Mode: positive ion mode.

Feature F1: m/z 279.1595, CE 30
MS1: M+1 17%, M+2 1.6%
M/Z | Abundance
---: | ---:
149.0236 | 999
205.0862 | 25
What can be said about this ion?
[M+H]+ of C16H22O4; a weak lead is Dibutyl phthalate, CCCCOC(=O)c1ccccc1C(=O)OCCCC or something close to it. Likely class: Benzene and substituted derivatives. Retention time: 741 s.
Peak assignments: m/z 149.0236 C8H5O3+
Candidates for C16H22O4 [M+H]+, with the chance of each: Dibutyl phthalate, CCCCOC(=O)c1ccccc1C(=O)OCCCC (0.47) | Diisobutyl phthalate, CC(C)COC(=O)c1ccccc1C(=O)OCC(C)C (0.05) | Octyl hydrogen phthalate, CCCCCCCCOC(=O)c1ccccc1C(=O)O (0.05) | other (0.43)

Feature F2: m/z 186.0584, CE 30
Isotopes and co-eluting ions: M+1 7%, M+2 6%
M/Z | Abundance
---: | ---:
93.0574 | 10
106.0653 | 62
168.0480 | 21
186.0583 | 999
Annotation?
Ion formula probably C8H12NO2S+. The call may need more than this one scan. Retention time: 741 s.
Peak assignments: m/z 93.0574 C6H7N+• | m/z 106.0653 C7H8N+ loss of CH4O2S | m/z 168.0480 C8H10NOS+ loss of H2O | m/z 186.0583 C8H12NO2S+ precursor

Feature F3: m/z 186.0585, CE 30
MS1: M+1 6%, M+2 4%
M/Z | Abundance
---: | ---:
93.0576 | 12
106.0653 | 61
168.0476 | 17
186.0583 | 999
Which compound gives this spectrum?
Ion formula probably C8H12NO2S+. The call may need more than this one scan. Retention time: 744 s.
Peak assignments: m/z 93.0576 C6H7N+• | m/z 106.0653 C7H8N+ loss of CH4O2S | m/z 168.0476 C8H10NOS+ loss of H2O | m/z 186.0583 C8H12NO2S+ precursor

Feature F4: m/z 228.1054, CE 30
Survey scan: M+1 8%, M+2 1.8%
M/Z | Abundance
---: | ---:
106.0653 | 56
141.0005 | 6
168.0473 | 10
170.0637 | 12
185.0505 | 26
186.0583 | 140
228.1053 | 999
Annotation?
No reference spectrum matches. Candidate ion formulas, none certain: C11H18NO2S+, score 0.87. Top candidate: [M+H]+ of C11H17NO2S. If C11H18NO2S+: assigned ions: 186.0583 C8H12NO2S+, 170.0637 C8H12NOS+, 168.0473 C8H10NOS+, 141.0005 C6H5O2S+, 106.0653 C7H8N+. Losses from the precursor: C3H6 to 186.0583. Retention time: 744 s.

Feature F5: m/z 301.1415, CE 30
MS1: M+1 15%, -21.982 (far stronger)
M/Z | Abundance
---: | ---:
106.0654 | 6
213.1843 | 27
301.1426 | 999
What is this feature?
The ion is C16H22NaO4+. This ion alone may not settle the call. Retention time: 743 s.

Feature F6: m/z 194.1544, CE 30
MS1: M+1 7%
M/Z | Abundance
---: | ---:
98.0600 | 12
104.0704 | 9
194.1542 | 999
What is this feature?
Ion formula probably C12H20NO+. Retention time: 744 s.
Peak assignments: m/z 98.0600 C5H8NO+ loss of C7H12 | m/z 194.1542 C12H20NO+ precursor

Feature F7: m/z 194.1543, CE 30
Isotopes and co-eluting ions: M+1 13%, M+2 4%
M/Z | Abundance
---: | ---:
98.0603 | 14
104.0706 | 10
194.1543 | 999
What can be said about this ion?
Ion formula probably C12H20NO+. Retention time: 740 s.
Peak assignments: m/z 98.0603 C5H8NO+ loss of C7H12 | m/z 194.1543 C12H20NO+ precursor

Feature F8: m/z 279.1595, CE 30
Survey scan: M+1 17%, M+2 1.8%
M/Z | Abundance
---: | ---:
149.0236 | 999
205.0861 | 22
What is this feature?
[M+H]+ of C16H22O4; a weak lead is Dibutyl phthalate, CCCCOC(=O)c1ccccc1C(=O)OCCCC or something close to it. Likely class: Benzene and substituted derivatives. Retention time: 743 s.
Peak assignments: m/z 149.0236 C8H5O3+
Candidates for C16H22O4 [M+H]+, with the chance of each: Dibutyl phthalate, CCCCOC(=O)c1ccccc1C(=O)OCCCC (0.47) | Diisobutyl phthalate, CC(C)COC(=O)c1ccccc1C(=O)OCC(C)C (0.06) | Octyl hydrogen phthalate, CCCCCCCCOC(=O)c1ccccc1C(=O)O (0.05) | other (0.42)

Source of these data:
Sample origin: Arabidopsis thaliana
Acquired on: Thermo Q Exactive HF hybrid Orbitrap
Material: plant tissue
Method: lipidomics, CSH C18, positive mode
Dataset: Arabidopsis Nit1 knockout metabolomics
Accession: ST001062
